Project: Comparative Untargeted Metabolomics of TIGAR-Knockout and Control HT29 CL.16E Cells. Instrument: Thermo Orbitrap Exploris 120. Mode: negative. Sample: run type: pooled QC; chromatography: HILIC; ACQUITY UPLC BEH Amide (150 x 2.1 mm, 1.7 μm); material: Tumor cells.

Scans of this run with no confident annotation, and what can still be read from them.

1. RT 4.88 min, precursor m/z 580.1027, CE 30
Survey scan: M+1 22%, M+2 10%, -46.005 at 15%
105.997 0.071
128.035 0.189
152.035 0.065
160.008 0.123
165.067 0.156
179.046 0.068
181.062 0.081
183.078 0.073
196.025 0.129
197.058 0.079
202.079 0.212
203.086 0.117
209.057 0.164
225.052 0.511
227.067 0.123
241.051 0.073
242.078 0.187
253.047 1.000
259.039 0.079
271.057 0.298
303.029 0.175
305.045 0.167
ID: Ranked ion formulas (unconfirmed): C16H27N3O18P- (score 0.11, explains 97%).

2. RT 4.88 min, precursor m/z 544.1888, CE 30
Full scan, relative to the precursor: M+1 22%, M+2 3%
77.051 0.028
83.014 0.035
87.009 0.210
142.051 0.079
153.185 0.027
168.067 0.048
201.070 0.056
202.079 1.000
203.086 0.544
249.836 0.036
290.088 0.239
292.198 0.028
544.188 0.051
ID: Unassigned.

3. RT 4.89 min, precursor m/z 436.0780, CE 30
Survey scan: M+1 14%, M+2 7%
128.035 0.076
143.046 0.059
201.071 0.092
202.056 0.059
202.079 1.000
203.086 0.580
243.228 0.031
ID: Ranked ion formulas (unconfirmed): C21H14N3O8- (score 0.72, explains 94%). Top candidate: [M-H]- of C21H15N3O8.

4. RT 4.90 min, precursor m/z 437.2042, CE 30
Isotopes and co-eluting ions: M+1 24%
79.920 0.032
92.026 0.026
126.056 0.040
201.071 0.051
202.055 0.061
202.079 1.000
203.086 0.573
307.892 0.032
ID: Ranked ion formulas (unconfirmed): C20H29N4O7- (score 0.46, explains 88%).

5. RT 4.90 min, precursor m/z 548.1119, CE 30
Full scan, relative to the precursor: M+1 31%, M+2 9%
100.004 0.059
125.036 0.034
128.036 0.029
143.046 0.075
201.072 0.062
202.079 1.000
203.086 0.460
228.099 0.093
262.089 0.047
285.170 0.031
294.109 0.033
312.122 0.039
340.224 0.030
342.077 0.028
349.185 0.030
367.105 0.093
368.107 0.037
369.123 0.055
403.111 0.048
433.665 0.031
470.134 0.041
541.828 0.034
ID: No confident match or formula.

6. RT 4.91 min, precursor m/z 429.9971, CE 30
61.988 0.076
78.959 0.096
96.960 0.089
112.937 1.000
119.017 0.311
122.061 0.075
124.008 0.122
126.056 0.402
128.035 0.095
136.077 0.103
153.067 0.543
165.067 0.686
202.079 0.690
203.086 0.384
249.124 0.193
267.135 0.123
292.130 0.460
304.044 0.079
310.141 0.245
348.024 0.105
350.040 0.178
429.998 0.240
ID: Unassigned. The spectrum may be mixed.

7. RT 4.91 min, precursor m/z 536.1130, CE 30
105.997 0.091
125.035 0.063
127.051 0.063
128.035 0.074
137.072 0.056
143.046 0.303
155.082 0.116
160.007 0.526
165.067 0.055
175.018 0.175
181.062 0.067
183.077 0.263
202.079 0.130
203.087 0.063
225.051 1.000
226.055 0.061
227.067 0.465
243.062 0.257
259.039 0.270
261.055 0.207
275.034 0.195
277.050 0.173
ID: Ranked ion formulas (unconfirmed): C26H22N3O8S- (score 0.11, explains 100%).

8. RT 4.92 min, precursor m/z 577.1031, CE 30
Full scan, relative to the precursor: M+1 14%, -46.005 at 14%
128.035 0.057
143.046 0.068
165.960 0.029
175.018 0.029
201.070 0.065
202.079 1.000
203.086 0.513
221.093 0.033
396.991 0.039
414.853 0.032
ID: Unassigned.

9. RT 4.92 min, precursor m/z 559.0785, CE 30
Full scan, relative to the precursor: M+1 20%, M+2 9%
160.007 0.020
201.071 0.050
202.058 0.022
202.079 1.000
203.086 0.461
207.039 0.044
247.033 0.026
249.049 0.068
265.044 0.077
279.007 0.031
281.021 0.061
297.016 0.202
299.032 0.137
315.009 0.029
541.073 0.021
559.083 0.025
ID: Ion C18H24N4NaO11S2-, likely [M+Na-2H]- of C18H26N4O11S2; structure open. Class: Carboxylic acids and derivatives. Another ion of the same compound would help confirm this.

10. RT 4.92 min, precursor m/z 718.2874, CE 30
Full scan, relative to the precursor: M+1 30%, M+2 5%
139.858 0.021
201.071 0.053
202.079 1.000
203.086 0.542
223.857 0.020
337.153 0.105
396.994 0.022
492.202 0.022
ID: Ranked ion formulas (unconfirmed): C39H44NO12- (score 0.61, explains 76%). Top candidate: [M-H]- of C39H45NO12.

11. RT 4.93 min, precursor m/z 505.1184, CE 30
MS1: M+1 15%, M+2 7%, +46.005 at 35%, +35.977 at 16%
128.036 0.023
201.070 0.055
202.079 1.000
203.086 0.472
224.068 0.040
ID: Ranked ion formulas (unconfirmed): C25H21N4O6S- (score 0.21, explains 94%).

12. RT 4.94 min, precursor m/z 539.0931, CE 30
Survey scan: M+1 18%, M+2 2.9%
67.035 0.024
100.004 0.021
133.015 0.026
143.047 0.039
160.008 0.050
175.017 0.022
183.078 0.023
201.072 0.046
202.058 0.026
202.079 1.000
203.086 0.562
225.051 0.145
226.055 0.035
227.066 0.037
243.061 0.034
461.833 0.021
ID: Tentative composition C18H25N4O11S2-. The selected precursor is its M+2 isotope peak.

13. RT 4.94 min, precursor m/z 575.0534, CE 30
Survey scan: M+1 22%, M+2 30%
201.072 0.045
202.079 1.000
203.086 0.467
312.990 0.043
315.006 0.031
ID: Ranked ion formulas (unconfirmed): C21H19O19- (score 0.59, explains 82%). Top candidate: [M-H]- of C21H20O19.

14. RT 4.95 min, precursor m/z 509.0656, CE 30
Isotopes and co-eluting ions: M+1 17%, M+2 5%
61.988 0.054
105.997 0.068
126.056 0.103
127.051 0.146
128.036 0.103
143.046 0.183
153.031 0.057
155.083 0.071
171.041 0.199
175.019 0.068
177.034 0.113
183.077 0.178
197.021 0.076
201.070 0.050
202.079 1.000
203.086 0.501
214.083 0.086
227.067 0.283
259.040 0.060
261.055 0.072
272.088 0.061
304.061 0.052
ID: Ranked ion formulas (unconfirmed): C24H17N2O9S- (score 0.50, explains 100%). Top candidate: [M-H]- of C24H18N2O9S. Under C24H17N2O9S-: peaks explained: 304.061 C18H10NO4-, 197.021 C7H5N2O5-, 171.041 C6H7N2O4-, 153.031 C6H5N2O3-, 143.046 C5H7N2O3-, 128.036 C5H6NO3-, 127.051 C5H7N2O2-, 126.056 C6H8NO2-, 105.997 C2H4NO2S-.

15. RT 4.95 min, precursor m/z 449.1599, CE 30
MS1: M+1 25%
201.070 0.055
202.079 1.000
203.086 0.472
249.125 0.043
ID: Ranked ion formulas (unconfirmed): C18H29N2O9S- (score 0.46, explains 85%).

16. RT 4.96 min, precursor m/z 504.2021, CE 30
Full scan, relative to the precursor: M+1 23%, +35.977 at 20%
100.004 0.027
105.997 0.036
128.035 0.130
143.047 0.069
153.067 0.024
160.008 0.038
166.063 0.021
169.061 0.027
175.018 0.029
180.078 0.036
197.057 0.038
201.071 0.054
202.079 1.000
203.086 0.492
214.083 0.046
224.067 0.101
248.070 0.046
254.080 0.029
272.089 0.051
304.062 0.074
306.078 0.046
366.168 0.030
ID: Ranked ion formulas (unconfirmed): C21H34N3O9S- (score 0.28, explains 100%).

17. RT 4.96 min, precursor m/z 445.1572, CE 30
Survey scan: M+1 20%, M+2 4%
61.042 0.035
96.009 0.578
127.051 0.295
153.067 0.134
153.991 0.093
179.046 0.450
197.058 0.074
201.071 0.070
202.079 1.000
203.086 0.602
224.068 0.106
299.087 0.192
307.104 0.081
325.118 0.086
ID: Ranked ion formulas (unconfirmed): C17H25N4O10- (score 0.63, explains 97%). Top candidate: [M-H]- of C17H26N4O10. Under C17H25N4O10-: assigned ions: 299.087 C12H15N2O7-, 224.068 C9H10N3O4-, 197.058 C8H9N2O4-, 179.046 C8H7N2O3-, 153.067 C7H9N2O2-, 127.051 C5H7N2O2-, 96.009 C4H2NO2-.

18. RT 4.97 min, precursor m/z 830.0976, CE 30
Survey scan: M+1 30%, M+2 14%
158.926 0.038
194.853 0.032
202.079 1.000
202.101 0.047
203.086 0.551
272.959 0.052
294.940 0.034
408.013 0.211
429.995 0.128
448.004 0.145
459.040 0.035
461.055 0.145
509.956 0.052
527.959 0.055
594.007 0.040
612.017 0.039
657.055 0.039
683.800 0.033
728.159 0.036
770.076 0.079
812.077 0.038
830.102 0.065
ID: [M+Na-2H]- of C23H38N7O17P3S; probably Acetyl-CoA, CC(=O)SCCNC(=O)CCNC(=O)C(O)C(C)(C)COP(=O)(O)OP(=O)(O)OCC1OC(n2cnc3c(N)ncnc32)C(O)C1OP(=O)(O)O or a near isomer. Another ion of the same compound would help confirm this.

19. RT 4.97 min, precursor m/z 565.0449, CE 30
78.959 0.148 O3P-
100.004 0.124 C3H2NO3-
105.997 0.118
155.083 0.160 C7H11N2O2-
160.007 0.139
165.067 0.171 C8H9N2O2-
183.077 0.240 C8H11N2O3-
196.025 0.160 C8H6NO5-
202.079 0.765
203.087 0.399
209.057 0.186
225.051 0.470 C9H9N2O5-
226.084 0.155 C11H14O5-•
227.067 0.475 C9H11N2O5-
253.047 1.000 C10H9N2O6-
261.052 0.140
271.057 0.379 C10H11N2O7-
303.030 0.203 C10H13N2O5P2-
305.045 0.259 C10H15N2O5P2-
312.949 0.216
429.993 0.138 C11H14NO13P2-
448.004 0.411 C11H16NO14P2-
ID: Ion C15H23N2O17P2-, likely [M-H]- of C15H24N2O17P2; structure open. Class: Pyrimidine nucleotides. This scan alone may not settle the call. The spectrum may be mixed.
Chance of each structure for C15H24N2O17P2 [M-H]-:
- 24% Uridine diphosphate glucose, O=c1nc(O)ccn1C1OC(COP(=O)(O)OP(=O)(O)OC2OC(CO)C(O)C(O)C2O)C(O)C1O
- 76% none of these

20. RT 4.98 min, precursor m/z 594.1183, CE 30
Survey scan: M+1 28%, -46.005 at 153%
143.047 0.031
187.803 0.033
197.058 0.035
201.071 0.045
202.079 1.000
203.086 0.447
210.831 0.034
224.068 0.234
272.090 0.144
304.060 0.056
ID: Ranked ion formulas (unconfirmed): C17H29N3O18P- (score 0.21, explains 90%).

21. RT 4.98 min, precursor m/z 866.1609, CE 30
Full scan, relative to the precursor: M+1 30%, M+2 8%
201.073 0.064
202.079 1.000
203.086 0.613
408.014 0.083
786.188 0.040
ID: Ion C26H43N7O18P3S-, likely [M-H]- of C26H44N7O18P3S; structure open.
Chance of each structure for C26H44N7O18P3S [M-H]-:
- 24% 3-hydroxy-2-methylbutanoyl-CoA, CC(O)C(C)C(=O)SCCNC(=O)CCNC(=O)C(O)C(C)(C)COP(=O)(O)OP(=O)(O)OCC1OC(n2cnc3c(N)ncnc32)C(O)C1OP(=O)(O)O
- 6% 2-hydroxy-3-methylbutanoyl-CoA, CC(C)C(O)C(=O)SCCNC(=O)CCNC(=O)C(O)C(C)(C)COP(=O)(O)OP(=O)(O)OCC1OC(n2cnc3c(N)ncnc32)C(O)C1OP(=O)(O)O
- 6% 3-hydroxyisovaleryl-CoA, CC(C)(O)CC(=O)SCCNC(=O)CCNC(=O)C(O)C(C)(C)COP(=O)(O)OP(=O)(O)OCC1OC(n2cnc3c(N)ncnc32)C(O)C1OP(=O)(O)O
- 6% hydroxypentanoyl-CoA, CCC(O)CC(=O)SCCNC(=O)CCNC(=O)C(O)C(C)(C)COP(=O)(O)OP(=O)(O)OCC1OC(n2cnc3c(N)ncnc32)C(O)C1OP(=O)(O)O
- 4% 5-hydroxypentanoyl-CoA, CC(C)(COP(=O)(O)OP(=O)(O)OCC1OC(n2cnc3c(N)ncnc32)C(O)C1OP(=O)(O)O)C(O)C(=O)NCCC(=O)NCCSC(=O)CCCCO
- 54% none of these

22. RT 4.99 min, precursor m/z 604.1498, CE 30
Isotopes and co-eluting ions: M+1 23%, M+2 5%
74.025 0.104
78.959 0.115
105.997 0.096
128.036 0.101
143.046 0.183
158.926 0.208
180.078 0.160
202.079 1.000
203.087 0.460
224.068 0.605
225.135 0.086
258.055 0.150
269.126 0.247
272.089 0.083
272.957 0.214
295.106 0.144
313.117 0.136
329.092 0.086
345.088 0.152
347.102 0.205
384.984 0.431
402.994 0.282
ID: Not annotated.
